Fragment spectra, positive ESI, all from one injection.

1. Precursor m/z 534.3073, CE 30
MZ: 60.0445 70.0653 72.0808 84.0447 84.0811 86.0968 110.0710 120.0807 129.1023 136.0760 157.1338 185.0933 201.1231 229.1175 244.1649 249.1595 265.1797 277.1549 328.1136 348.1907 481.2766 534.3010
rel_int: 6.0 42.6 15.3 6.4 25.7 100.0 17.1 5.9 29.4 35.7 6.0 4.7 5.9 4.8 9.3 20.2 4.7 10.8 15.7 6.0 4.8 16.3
Fragments with one fitting formula: 157.1338 C8H17N2O+, 136.0760 C8H10NO+, 129.1023 C6H13N2O+, 120.0807 C8H10N+, 110.0710 C5H8N3+, 86.0968 C5H12N+, 84.0811 C5H10N+, 84.0447 C4H6NO+, 72.0808 C4H10N+, 70.0653 C4H8N+, 60.0445 C2H6NO+. Formula candidates: C30H40N5O4+, score 0.10. The spectrum may be mixed. Retention 602 s.

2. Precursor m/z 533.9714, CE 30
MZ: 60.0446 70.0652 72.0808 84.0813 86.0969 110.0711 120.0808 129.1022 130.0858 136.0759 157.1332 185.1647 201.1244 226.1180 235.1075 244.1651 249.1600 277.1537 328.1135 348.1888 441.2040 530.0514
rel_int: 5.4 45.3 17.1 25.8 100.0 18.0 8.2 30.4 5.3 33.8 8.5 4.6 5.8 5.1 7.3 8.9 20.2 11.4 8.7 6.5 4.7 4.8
Fragments with one fitting formula: 157.1332 C8H17N2O+, 136.0759 C8H10NO+, 129.1022 C6H13N2O+, 120.0808 C8H10N+, 110.0711 C5H8N3+, 86.0969 C5H12N+, 84.0813 C5H10N+, 72.0808 C4H10N+, 70.0652 C4H8N+, 60.0446 C2H6NO+. The spectrum may be mixed. Retention 602 s.

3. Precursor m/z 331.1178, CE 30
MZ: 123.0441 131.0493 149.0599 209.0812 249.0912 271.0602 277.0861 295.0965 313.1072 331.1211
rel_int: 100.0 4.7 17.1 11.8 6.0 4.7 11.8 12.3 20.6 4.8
[M+H]+ of C18H18O6; best candidate, uncertain: 3,4-bis[(3,4-dihydroxyphenyl)methyl]oxolan-2-one, O=C1OCC(Cc2ccc(O)c(O)c2)C1Cc1ccc(O)c(O)c1. Retention 602 s.
Possible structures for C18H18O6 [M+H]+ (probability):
3,4-bis[(3,4-dihydroxyphenyl)methyl]oxolan-2-one, O=C1OCC(Cc2ccc(O)c(O)c2)C1Cc1ccc(O)c(O)c1, p=54%
4,4-bis[(3,4-dihydroxyphenyl)methyl]oxolan-2-one, O=C1CC(Cc2ccc(O)c(O)c2)(Cc2ccc(O)c(O)c2)CO1, p=6%
something else, p=40%
Assigned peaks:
123.0441 C7H7O2+
131.0493 C9H7O+
149.0599 C9H9O2+
209.0812 C11H13O4+
249.0912 C17H13O2+
271.0602 C15H11O5+
277.0861 C18H13O3+
295.0965 C18H15O4+
313.1072 C18H17O5+
331.1211 C18H19O6+ (precursor)

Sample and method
Instrument: Thermo Q Exactive Orbitrap
Preparation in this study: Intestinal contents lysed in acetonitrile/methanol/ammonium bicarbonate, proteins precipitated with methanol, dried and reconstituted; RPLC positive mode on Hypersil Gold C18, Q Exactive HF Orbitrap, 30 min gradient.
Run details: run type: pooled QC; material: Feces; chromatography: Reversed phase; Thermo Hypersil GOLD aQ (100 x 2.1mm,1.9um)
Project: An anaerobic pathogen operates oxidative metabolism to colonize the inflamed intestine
